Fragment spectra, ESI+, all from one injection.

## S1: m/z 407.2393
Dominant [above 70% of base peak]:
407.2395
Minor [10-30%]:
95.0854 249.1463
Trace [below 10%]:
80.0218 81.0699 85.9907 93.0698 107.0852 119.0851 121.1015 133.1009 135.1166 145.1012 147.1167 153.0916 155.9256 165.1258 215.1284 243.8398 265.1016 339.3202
Best ion formula, uncertain: C21H36NaO6+. Another ion of the same compound would help confirm this. (p = 0.53). Observed at 5.3 min.
Annotated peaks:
  407.2395 precursor
  249.1463 C13H22NaO3+ (C8H14O3 lost)
  215.1284 C11H19O4+ (C10H17NaO2 lost)
  165.1258 C9H18NaO+
  153.0916 C9H13O2+
  147.1167 C11H15+
  145.1012 C11H13+
  135.1166 C10H15+
  133.1009 C10H13+
  121.1015 C9H13+
  119.0851 C9H11+
  107.0852 C8H11+
  95.0854 C7H11+
  93.0698 C7H9+
  81.0699 C6H9+

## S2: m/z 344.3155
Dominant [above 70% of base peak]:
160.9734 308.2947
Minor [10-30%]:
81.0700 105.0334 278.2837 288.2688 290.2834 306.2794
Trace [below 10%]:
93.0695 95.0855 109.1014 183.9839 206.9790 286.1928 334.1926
Likely formula C20H41NO3 ([M+H]+, ion C20H42NO3+). Observed at 5.4 min.

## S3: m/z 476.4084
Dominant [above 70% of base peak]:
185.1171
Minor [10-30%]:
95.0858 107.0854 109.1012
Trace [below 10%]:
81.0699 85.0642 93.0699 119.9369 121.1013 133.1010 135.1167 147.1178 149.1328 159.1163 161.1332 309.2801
Likely formula C30H50O3 ([M+NH4]+, ion C30H54NO3+). A better scan would help confirm this. (p = 0.71). Observed at 7.8 min.
Annotated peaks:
  185.1171 C10H17O3+
  149.1328 C11H17+
  135.1167 C10H15+
  133.1010 C10H13+
  121.1013 C9H13+
  109.1012 C8H13+
  107.0854 C8H11+
  95.0858 C7H11+
  93.0699 C7H9+
  81.0699 C6H9+

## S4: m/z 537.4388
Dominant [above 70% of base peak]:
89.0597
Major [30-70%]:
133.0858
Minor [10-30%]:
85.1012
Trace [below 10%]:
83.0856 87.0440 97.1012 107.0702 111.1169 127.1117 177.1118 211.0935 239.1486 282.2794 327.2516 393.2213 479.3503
Likely formula C29H60O8 ([M+H]+, ion C29H61O8+). Likely class: Organooxygen compounds. (p = 0.81). Observed at 7.6 min.
Candidates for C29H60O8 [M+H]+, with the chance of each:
  CCCCCCCCCCCCOCCOCCOCCOCCOCCOCCOCCOC(C)C: 0.11
  CCCCCCCCCCCCOCCOCCOCCOCCOCCCCCOCCOCCO: 0.10
  CCCCCCCCCCCCOCC(C)OCC(C)OCC(C)OCCOCCOCCOCCO: 0.04
  none of these: 0.75
Annotated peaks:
  97.1012 C7H13+
  87.0440 C4H7O2+
  85.1012 C6H13+
  83.0856 C6H11+

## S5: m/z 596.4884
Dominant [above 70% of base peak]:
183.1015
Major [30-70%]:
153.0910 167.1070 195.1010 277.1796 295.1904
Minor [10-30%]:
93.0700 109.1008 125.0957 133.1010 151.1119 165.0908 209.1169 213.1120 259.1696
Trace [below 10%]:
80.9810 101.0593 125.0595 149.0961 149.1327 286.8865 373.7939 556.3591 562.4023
Likely formula C35H62O6 ([M+NH4]+, ion C35H66NO6+). (p = 0.79). Observed at 8.9 min.
Annotated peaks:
  295.1904 C17H27O4+
  277.1796 C17H25O3+
  259.1696 C17H23O2+
  213.1120 C11H17O4+
  209.1169 C12H17O3+
  195.1010 C11H15O3+
  183.1015 C10H15O3+
  167.1070 C10H15O2+
  165.0908 C10H13O2+
  153.0910 C9H13O2+
  151.1119 C10H15O+
  149.1327 C11H17+
  149.0961 C10H13O+
  133.1010 C10H13+
  125.0957 C8H13O+
  125.0595 C7H9O2+
  109.1008 C8H13+
  101.0593 C5H9O2+
  93.0700 C7H9+
  80.9810 HO5+

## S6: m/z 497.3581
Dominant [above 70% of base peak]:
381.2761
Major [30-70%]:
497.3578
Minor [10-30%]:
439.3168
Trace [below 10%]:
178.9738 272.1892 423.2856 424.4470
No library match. Formula candidates: C27H49N2O6+, score 0.57. Under C27H49N2O6+: assigned ions: 439.3168 C24H43N2O5+, 423.2856 C23H39N2O5+, 381.2761 C21H37N2O4+. Observed at 7.9 min.

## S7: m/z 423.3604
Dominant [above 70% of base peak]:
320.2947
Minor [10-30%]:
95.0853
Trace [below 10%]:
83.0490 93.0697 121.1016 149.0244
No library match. No formula scored well. Small ions: 95.0853 C7H11+, 93.0697 C7H9+, 83.0490 C5H7O+. Observed at 5.6 min.

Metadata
Study organism: Homo sapiens
Instrument: Q Exactive
Preparation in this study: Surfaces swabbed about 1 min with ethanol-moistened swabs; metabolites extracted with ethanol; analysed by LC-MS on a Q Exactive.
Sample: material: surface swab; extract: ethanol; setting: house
Data set: Homechem LCMS data
Repository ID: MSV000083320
